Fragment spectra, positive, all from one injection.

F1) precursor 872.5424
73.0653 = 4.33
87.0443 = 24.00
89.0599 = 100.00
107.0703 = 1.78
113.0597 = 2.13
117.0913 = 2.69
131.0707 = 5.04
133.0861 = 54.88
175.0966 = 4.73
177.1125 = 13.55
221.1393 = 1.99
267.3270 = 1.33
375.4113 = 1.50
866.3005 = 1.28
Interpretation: [M+NH4]+ of C38H78O20, probably OCCOCCOCCOCCOCCOCCOCCOCCOCCOCCOCCOCCOCCOCCOCCOCCOCCOCCOCCO. tR 185 s.
Structure candidates for C38H78O20 [M+NH4]+, most likely first: OCCOCCOCCOCCOCCOCCOCCOCCOCCOCCOCCOCCOCCOCCOCCOCCOCCOCCOCCO (0.73) | none of these (0.27)
Fragment ions: 177.1125 C8H17O4+ from *CCOCCOCCOCCO | 175.0966 C8H15O4+ | 133.0861 C6H13O3+ from *CCOCCOCCO | 131.0707 C6H11O3+ | 89.0599 C4H9O2+ from *CCOCCO | 87.0443 C4H7O2+ | 73.0653 C4H9O+

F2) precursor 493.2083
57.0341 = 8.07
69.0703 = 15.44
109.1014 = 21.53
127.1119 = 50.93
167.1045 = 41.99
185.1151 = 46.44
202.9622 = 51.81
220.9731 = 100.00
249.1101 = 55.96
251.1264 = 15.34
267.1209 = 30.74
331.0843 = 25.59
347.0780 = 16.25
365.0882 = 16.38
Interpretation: Likely formula C20H38O10S ([M+Na]+, ion C20H38NaO10S+). tR 186 s.
Fragment ions: 365.0882 C12H22NaO9S+ | 347.0780 C12H20NaO8S+ | 251.1264 C12H20NaO4+ | 220.9731 C4H6NaO7S+ | 202.9622 C4H4NaO6S+ | 185.1151 C8H18NaO3+ | 167.1045 C8H16NaO2+ | 127.1119 C8H15O+ | 109.1014 C8H13+ | 69.0703 C5H9+ | 57.0341 C3H5O+

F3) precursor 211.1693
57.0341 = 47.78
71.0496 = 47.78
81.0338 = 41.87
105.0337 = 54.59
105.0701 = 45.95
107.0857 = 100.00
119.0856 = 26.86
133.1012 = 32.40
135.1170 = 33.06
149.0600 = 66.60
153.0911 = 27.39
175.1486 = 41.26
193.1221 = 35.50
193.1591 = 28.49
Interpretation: Likely formula C13H22O2 ([M+H]+, ion C13H23O2+). tR 190 s.
Fragment ions: 193.1591 C13H21O+ (loss of H2O) | 175.1486 C13H19+ (loss of 2 H2O) | 153.0911 C9H13O2+ (loss of C4H10) | 135.1170 C10H15+ (loss of C3H8O2) | 133.1012 C10H13+ (loss of C3H10O2) | 107.0857 C8H11+ | 105.0701 C8H9+ | 81.0338 C5H5O+ | 71.0496 C4H7O+ | 57.0341 C3H5O+

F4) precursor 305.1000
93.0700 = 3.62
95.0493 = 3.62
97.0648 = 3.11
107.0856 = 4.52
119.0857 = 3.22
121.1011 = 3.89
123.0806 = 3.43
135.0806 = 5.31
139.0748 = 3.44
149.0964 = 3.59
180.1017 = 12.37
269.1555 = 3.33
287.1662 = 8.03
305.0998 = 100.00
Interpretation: Tentative composition C14H18NaO6+. A better scan would help confirm this. tR 198 s.
Structure candidates for C14H18O6 [M+Na]+, most likely first: diethyl 2,5-dioxobicyclo[2.2.2]octane-1,4-dicarboxylate, CCOC(=O)C12CCC(C(=O)OCC)(CC1=O)C(=O)C2 (0.22) | none of these (0.78)
Fragment ions: 305.0998 C14H18NaO6+ precursor | 149.0964 C10H13O+ | 139.0748 C8H11O2+ | 135.0806 C9H11O+ | 123.0806 C8H11O+ | 121.1011 C9H13+ | 119.0857 C9H11+ | 107.0856 C8H11+ | 97.0648 C6H9O+ | 95.0493 C6H7O+ | 93.0700 C7H9+

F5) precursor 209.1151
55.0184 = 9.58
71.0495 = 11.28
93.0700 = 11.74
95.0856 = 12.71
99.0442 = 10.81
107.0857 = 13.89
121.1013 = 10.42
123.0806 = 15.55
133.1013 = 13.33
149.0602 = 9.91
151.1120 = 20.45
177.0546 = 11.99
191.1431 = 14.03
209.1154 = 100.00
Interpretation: Tentative composition C10H18NaO3+. The call may need more than this one scan. tR 199 s.
Fragment ions: 209.1154 C10H18NaO3+ precursor | 151.1120 C10H15O+ (loss of H3NaO2) | 133.1013 C10H13+ (loss of H5NaO3) | 123.0806 C8H11O+ (loss of C2H7NaO2) | 121.1013 C9H13+ (loss of CH5NaO3) | 107.0857 C8H11+ | 99.0442 C5H7O2+ | 95.0856 C7H11+ | 93.0700 C7H9+ | 71.0495 C4H7O+ | 55.0184 C3H3O+

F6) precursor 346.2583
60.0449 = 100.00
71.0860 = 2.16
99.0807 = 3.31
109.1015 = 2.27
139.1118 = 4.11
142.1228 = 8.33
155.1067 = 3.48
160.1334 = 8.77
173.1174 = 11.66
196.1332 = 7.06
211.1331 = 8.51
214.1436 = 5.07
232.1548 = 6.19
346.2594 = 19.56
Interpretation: Tentative formulas, best first: C18H36NO5+ (score 0.84, explains 85%). The first would be C18H35NO5 as [M+H]+. Under C18H36NO5+: fragments: 232.1548 C11H22NO4+, 214.1436 C11H20NO3+, 173.1174 C9H17O3+, 160.1334 C8H18NO2+, 142.1228 C8H16NO+, 139.1118 C9H15O+, 60.0449 C2H6NO+. tR 201 s.

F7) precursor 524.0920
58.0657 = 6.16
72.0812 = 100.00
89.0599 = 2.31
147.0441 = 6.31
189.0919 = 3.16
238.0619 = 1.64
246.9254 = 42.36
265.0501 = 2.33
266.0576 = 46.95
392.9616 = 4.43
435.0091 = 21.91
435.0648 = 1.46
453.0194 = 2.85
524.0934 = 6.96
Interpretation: Low-mass fragments fit 72.0812 C4H10N+, 58.0657 C3H8N+. tR 203 s.

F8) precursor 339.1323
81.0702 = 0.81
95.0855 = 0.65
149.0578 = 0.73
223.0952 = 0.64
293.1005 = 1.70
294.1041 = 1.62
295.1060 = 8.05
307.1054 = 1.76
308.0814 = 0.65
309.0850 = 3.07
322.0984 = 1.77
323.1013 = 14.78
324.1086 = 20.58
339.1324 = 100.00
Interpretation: Tentative composition C17H20N2NaO4+. This ion alone may not settle the call. tR 205 s.
Fragment ions: 339.1324 C17H20N2NaO4+ precursor | 324.1086 C16H17N2NaO4+• | 323.1013 C16H16N2NaO4+ (loss of CH4) | 309.0850 C15H14N2NaO4+ (loss of C2H6) | 307.1054 C16H16N2NaO3+ (loss of CH4O) | 295.1060 C15H16N2NaO3+ (loss of C2H4O)

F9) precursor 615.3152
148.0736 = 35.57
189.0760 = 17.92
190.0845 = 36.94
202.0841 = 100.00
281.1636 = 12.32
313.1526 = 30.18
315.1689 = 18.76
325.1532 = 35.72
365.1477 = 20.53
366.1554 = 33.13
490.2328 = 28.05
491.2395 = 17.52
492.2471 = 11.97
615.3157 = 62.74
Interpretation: [M+Na]+ of C33H44N4O6; best candidate, uncertain: Urobilinogen, CCC1=C(C)C(Cc2[nH]c(Cc3[nH]c(CC4NC(=O)C(C)=C4CC)c(C)c3CCC(=O)O)c(CCC(=O)O)c2C)NC1=O. Class: Tetrapyrroles and derivatives. tR 206 s.
Structure candidates for C33H44N4O6 [M+Na]+, most likely first: Urobilinogen, CCC1=C(C)C(Cc2[nH]c(Cc3[nH]c(CC4NC(=O)C(C)=C4CC)c(C)c3CCC(=O)O)c(CCC(=O)O)c2C)NC1=O (0.63) | CCC1=C(C)C(Cc2[nH]c(Cc3[nH]c(CC4NC(=O)C(CC)=C4C)c(C)c3CCC(=O)O)c(CCC(=O)O)c2C)NC1=O (0.04) | none of these (0.33)
Fragment ions: 615.3157 C33H44N4NaO6+ precursor | 492.2471 C26H35N3NaO5+ | 491.2395 C26H34N3NaO5+• | 366.1554 C19H23N2NaO4+• | 365.1477 C19H22N2NaO4+ | 325.1532 C17H22N2NaO3+ | 315.1689 C16H24N2NaO3+ | 313.1526 C16H22N2NaO3+ | 281.1636 C16H22N2NaO+ | 202.0841 C10H13NNaO2+ | 190.0845 C9H13NNaO2+ | 189.0760 C8H13O5+ | 148.0736 C7H11NNaO+

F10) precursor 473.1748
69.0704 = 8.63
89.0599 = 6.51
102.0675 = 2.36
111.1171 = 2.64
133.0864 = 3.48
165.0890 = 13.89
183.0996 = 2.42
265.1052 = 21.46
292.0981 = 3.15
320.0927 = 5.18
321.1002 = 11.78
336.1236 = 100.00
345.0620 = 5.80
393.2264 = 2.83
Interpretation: Low-mass fragments fit 89.0599 C4H9O2+, 69.0704 C5H9+. tR 208 s.

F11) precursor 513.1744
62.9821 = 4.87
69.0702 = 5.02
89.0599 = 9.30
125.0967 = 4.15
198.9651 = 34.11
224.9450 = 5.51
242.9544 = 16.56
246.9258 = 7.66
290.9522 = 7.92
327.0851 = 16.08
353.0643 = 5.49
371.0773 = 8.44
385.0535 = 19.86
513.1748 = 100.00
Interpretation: Tentative composition C25H30NaO10+. This ion alone may not settle the call. tR 208 s.

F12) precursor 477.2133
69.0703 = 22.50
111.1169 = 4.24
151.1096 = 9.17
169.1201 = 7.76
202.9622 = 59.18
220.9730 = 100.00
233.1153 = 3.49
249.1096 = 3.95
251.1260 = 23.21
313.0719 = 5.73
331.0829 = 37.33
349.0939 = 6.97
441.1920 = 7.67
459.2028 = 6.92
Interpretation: Likely formula C20H38O9S ([M+Na]+, ion C20H38NaO9S+). tR 209 s.
Fragment ions: 459.2028 C20H36NaO8S+ (loss of H2O) | 349.0939 C12H22NaO8S+ | 331.0829 C12H20NaO7S+ | 251.1260 C12H20NaO4+ | 220.9730 C4H6NaO7S+ | 202.9622 C4H4NaO6S+ | 169.1201 C8H18NaO2+ | 151.1096 C8H16NaO+ | 111.1169 C8H15+ | 69.0703 C5H9+

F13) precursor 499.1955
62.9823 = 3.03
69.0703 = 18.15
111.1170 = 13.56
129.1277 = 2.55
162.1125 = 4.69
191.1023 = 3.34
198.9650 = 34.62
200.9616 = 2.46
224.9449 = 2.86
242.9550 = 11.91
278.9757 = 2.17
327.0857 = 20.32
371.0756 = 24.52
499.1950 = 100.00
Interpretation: Low-mass fragments fit 162.1125 C7H16NO3+, 129.1277 C8H17O+, 111.1170 C8H15+, 69.0703 C5H9+. tR 210 s.

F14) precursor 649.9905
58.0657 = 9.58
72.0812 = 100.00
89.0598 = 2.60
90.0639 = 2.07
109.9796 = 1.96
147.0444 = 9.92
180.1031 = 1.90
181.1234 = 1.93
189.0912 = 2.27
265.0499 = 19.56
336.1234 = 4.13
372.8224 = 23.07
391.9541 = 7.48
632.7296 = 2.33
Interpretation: Low-mass fragments fit 72.0812 C4H10N+, 58.0657 C3H8N+. tR 213 s.

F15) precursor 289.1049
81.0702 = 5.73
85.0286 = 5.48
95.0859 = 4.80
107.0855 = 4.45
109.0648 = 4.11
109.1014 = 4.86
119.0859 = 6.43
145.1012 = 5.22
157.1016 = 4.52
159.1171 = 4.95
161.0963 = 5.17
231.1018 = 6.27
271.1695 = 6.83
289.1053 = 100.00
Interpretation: Tentative composition C14H18NaO5+. A better scan would help confirm this. tR 214 s.
Fragment ions: 289.1053 C14H18NaO5+ precursor | 231.1018 C14H15O3+ (loss of H3NaO2) | 161.0963 C11H13O+ | 159.1171 C12H15+ | 157.1016 C12H13+ | 145.1012 C11H13+ | 119.0859 C9H11+ | 109.1014 C8H13+ | 109.0648 C7H9O+ | 107.0855 C8H11+ | 95.0859 C7H11+ | 85.0286 C4H5O2+ | 81.0702 C6H9+

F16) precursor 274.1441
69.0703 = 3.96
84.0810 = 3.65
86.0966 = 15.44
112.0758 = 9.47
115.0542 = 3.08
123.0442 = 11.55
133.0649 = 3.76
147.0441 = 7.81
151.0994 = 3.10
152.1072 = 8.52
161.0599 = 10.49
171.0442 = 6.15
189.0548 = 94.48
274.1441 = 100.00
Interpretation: [M+H]+ of C16H19NO3; best candidate, uncertain: O=C(C=CC=Cc1ccc(O)c(O)c1)N1CCCCC1. tR 215 s.
Structure candidates for C16H19NO3 [M+H]+, most likely first: O=C(C=CC=Cc1ccc(O)c(O)c1)N1CCCCC1 (0.66) | none of these (0.34)
Fragment ions: 274.1441 C16H20NO3+ precursor | 189.0548 C11H9O3+ (loss of C5H11N) | 171.0442 C11H7O2+ | 161.0599 C10H9O2+ | 152.1072 C9H14NO+ | 147.0441 C9H7O2+ | 123.0442 C7H7O2+ | 112.0758 C6H10NO+ | 86.0966 C5H12N+ | 69.0703 C5H9+

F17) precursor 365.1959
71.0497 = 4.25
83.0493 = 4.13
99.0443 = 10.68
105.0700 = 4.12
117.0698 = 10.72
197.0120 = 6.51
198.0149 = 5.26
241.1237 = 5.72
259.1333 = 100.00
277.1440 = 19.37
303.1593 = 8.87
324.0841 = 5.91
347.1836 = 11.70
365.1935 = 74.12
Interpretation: Low-mass fragments fit 117.0698 C9H9+, 99.0443 C5H7O2+. tR 218 s.

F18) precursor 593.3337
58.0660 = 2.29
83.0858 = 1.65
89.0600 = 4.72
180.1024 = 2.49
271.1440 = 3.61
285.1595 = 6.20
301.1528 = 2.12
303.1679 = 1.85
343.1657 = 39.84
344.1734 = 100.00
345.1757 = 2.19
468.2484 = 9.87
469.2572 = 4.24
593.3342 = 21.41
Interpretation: Likely formula C33H44N4O6 ([M+H]+, ion C33H45N4O6+). Class: Tetrapyrroles and derivatives. tR 218 s.
Structure candidates for C33H44N4O6 [M+H]+, most likely first: CCC1=C(C)C(Cc2[nH]c(C=C3N=C(CC4NC(=O)C(C)C4CC)C(C)=C3CCC(=O)O)c(CCC(=O)O)c2C)NC1=O (in silico) (0.16) | none of these (0.84)
Fragment ions: 593.3342 C33H45N4O6+ precursor | 344.1734 C19H24N2O4+• | 343.1657 C19H23N2O4+ | 285.1595 C17H21N2O2+

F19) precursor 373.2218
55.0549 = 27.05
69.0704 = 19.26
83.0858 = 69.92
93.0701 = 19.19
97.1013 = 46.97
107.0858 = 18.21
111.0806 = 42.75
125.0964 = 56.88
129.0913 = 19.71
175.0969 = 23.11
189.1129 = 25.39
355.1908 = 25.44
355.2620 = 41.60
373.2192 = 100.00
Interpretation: Low-mass fragments fit 129.0913 C7H13O2+, 125.0964 C8H13O+, 111.0806 C7H11O+, 107.0858 C8H11+, 97.1013 C7H13+, 93.0701 C7H9+, 83.0858 C6H11+, 69.0704 C5H9+. Tentative formulas, best first: C19H33O7+ (score 0.34, explains 79%). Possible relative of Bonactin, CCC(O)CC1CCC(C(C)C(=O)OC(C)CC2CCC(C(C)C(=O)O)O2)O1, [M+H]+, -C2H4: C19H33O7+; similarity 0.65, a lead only. tR 220 s.

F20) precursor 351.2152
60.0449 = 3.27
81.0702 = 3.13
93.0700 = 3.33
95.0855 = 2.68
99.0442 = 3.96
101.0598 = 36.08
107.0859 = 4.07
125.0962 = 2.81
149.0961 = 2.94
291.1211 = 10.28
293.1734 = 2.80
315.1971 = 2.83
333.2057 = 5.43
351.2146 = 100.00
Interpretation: Mass differences fit H2O to 333.2057. Low-mass fragments fit 149.0961 C10H13O+, 125.0962 C8H13O+, 107.0859 C8H11+, 101.0598 C5H9O2+, 99.0442 C5H7O2+, 95.0855 C7H11+, 93.0700 C7H9+, 81.0702 C6H9+, 60.0449 C2H6NO+. tR 222 s.

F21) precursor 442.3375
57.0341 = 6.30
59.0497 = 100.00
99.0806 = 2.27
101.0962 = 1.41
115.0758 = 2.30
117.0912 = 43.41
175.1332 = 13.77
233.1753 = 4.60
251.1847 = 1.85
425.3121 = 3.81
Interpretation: [M+NH4]+ of C21H44O8, probably PPG (7), CC(O)COC(C)COC(C)COC(C)COC(C)COC(C)COC(C)CO. Class: Organooxygen compounds. tR 222 s.
Structure candidates for C21H44O8 [M+NH4]+, most likely first: PPG (7), CC(O)COC(C)COC(C)COC(C)COC(C)COC(C)COC(C)CO (0.86) | CC(O)COCC(C)OCC(C)OCC(C)OCC(C)OCC(C)OCC(C)O (0.03) | none of these (0.11)
Fragment ions: 233.1753 C12H25O4+ | 175.1332 C9H19O3+ | 117.0912 C6H13O2+ | 59.0497 C3H7O+ | 57.0341 C3H5O+

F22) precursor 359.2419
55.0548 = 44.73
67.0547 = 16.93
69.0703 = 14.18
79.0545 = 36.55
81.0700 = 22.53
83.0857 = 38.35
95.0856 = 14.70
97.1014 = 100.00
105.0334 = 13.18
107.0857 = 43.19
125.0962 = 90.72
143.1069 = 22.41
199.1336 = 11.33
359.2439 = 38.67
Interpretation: Low-mass fragments fit 143.1069 C8H15O2+, 125.0962 C8H13O+, 107.0857 C8H11+, 97.1014 C7H13+, 95.0856 C7H11+, 83.0857 C6H11+, 81.0700 C6H9+, 79.0545 C6H7+, 69.0703 C5H9+, 67.0547 C5H7+, 55.0548 C4H7+. tR 222 s.

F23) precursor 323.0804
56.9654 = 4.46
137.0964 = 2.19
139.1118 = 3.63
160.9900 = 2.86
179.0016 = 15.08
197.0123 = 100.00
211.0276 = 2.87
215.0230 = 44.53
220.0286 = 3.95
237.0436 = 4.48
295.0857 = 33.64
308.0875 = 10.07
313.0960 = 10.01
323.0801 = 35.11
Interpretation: Reads as metal adduct ion. tR 223 s.

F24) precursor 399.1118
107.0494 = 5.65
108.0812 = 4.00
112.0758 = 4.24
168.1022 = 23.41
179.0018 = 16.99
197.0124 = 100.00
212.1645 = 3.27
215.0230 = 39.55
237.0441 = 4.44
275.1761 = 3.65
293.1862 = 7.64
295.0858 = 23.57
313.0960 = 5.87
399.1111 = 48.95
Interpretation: Low-mass fragments fit 168.1022 C9H14NO2+, 107.0494 C7H7O+. tR 224 s.

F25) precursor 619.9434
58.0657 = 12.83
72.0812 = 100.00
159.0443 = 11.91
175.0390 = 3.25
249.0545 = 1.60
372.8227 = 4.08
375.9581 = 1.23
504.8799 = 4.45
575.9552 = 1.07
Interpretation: Low-mass fragments fit 72.0812 C4H10N+, 58.0657 C3H8N+. tR 224 s.

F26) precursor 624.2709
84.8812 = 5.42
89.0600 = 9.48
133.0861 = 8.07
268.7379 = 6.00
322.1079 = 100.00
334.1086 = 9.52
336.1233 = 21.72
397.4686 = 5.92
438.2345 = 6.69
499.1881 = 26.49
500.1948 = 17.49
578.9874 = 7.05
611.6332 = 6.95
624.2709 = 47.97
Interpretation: Low-mass fragments fit 133.0861 C6H13O3+, 89.0600 C4H9O2+. Tentative formulas, best first: C36H38N3O7+ (score 0.22, explains 68%). tR 227 s.

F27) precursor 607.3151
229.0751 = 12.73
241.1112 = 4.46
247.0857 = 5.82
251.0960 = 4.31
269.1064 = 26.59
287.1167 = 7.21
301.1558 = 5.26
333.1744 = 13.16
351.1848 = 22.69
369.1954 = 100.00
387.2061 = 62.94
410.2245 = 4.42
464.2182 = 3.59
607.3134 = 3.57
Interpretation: Tentative composition C33H43N4O7+. A better scan would help confirm this. tR 229 s.

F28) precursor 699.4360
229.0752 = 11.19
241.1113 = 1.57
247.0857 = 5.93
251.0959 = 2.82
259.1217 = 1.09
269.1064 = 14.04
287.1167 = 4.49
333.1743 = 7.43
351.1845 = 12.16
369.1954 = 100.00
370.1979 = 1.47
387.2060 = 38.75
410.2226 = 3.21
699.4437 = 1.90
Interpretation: Tentative formulas, best first: C39H65NaO7P+ (score 0.15, explains 98%). tR 230 s.

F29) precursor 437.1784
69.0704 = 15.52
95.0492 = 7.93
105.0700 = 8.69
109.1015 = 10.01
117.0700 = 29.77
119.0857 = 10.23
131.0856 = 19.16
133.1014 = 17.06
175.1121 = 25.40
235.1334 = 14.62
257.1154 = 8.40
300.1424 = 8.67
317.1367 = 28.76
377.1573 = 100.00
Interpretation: Mass differences fit C2H4O2 to 377.1573. Low-mass fragments fit 133.1014 C10H13+, 131.0856 C10H11+, 119.0857 C9H11+, 117.0700 C9H9+, 109.1015 C8H13+, 105.0700 C8H9+, 95.0492 C6H7O+, 69.0704 C5H9+. Tentative formulas, best first: C20H30NaO9+ (score 0.35, explains 100%). tR 232 s.

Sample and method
Organism or sample type: Homo sapiens
Instrument: Q Exactive
This injection: method: C18 reverse phase, positive ESI, Q Exactive; treatment: bacteriophage therapy with antibiotics; extract: ethanol-water (9:1); material: feces swab; time: day 6; clinical group: Staphylococcus aureus device infection
Project: Bacteriophage
